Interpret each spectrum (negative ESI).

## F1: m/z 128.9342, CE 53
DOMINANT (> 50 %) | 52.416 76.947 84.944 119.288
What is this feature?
Reads as inorganic or metal-containing ion. This scan alone may not settle the call. Estimated probability 0.78. The spectrum may be mixed. Elutes at 906 s.

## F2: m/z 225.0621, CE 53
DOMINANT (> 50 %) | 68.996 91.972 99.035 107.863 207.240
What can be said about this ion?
Tentative composition C8H9N4O4-. Another ion of the same compound would help confirm this. Some main peaks are unassigned, so the spectrum may be mixed. Elutes at 919 s.

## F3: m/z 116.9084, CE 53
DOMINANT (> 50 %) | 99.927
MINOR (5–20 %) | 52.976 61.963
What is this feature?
Reads as inorganic or metal-containing ion. This scan alone may not settle the call. Estimated probability 0.78. The spectrum may be mixed. Elutes at 906 s.

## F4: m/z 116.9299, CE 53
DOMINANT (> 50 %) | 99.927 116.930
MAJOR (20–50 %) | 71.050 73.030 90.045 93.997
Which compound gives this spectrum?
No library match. No formula scored well. The spectrum may be mixed. Elutes at 909 s.

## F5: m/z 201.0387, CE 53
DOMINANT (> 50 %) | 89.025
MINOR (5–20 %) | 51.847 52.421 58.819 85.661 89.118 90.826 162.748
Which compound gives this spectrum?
Tentative composition C7H6N4NaO2-. Another ion of the same compound would help confirm this. Estimated probability 0.73. Elutes at 916 s.

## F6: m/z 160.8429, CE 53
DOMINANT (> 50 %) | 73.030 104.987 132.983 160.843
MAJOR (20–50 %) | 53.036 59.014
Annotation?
Reads as inorganic or metal-containing ion. This scan alone may not settle the call. Estimated probability 0.78. The spectrum may be mixed. Elutes at 932 s.

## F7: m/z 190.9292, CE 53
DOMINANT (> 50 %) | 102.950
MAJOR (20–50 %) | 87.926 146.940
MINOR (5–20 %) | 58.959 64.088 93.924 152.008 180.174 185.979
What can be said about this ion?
Reads as inorganic or metal-containing ion. Estimated probability 0.80. Elutes at 929 s.

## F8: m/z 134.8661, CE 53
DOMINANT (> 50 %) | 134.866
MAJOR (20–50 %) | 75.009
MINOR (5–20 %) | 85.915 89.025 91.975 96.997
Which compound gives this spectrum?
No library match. No formula scored well. Elutes at 919 s.

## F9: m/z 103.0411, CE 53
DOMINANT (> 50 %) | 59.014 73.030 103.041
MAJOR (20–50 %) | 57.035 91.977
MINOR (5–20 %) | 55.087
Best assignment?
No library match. No formula scored well. Neutral losses: CH2O to 73.030. Elutes at 912 s.

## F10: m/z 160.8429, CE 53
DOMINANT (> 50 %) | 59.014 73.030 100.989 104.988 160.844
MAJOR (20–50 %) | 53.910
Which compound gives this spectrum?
Reads as inorganic or metal-containing ion. This scan alone may not settle the call. Estimated probability 0.78. The spectrum may be mixed. Elutes at 909 s.

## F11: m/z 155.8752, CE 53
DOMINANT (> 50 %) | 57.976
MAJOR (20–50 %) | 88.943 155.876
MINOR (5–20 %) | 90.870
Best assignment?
Reads as inorganic or metal-containing ion. This scan alone may not settle the call. Estimated probability 0.78. Elutes at 926 s.

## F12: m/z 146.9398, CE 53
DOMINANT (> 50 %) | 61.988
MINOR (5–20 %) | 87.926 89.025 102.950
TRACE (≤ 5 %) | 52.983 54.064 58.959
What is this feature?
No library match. No formula scored well. The spectrum may be mixed. Elutes at 929 s.

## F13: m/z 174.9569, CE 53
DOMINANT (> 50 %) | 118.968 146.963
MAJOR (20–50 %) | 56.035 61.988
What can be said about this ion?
Reads as inorganic or metal-containing ion. Estimated probability 0.80. Elutes at 919 s.

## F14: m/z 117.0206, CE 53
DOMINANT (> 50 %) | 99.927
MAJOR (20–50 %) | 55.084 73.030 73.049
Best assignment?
Tentative composition C5HN4-. Another ion of the same compound would help confirm this. The spectrum may be mixed. Elutes at 906 s.

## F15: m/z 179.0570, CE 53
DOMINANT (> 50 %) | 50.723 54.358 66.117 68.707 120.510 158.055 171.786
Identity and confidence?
Tentative composition C7H7N4O2-. This scan alone may not settle the call. Some main peaks are unassigned, so the spectrum may be mixed. Elutes at 919 s.

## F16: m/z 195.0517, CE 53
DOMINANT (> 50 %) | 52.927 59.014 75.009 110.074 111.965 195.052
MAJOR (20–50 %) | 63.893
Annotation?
Tentative composition C7H7N4O3-. This scan alone may not settle the call. Elutes at 913 s.

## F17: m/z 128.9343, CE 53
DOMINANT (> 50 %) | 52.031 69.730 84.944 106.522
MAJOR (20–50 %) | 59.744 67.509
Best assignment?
Reads as inorganic or metal-containing ion. This scan alone may not settle the call. Estimated probability 0.78. The spectrum may be mixed. Elutes at 929 s.

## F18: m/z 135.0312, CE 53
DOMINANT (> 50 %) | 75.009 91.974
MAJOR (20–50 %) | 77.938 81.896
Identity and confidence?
Tentative composition C5H3N4O-. The spectrum may be mixed. Elutes at 913 s.

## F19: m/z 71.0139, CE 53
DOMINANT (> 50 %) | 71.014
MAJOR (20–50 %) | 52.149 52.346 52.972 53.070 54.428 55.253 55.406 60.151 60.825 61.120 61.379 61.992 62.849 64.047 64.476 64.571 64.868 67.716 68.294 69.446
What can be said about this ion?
Tentative composition C3H3O2-. Another ion of the same compound would help confirm this. Some main peaks are unassigned, so the spectrum may be mixed. Elutes at 909 s.

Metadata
Source: Rattus norvegicus
Acquired on: Thermo Q Exactive Orbitrap
This injection: material: serum; treatment: vehicle (saline); time: 3 weeks treatment; health: chronic social isolation (depression model); chromatography: HILIC; SeQuant ZIC-HILIC (150 x 2.1mm,5um)
Title: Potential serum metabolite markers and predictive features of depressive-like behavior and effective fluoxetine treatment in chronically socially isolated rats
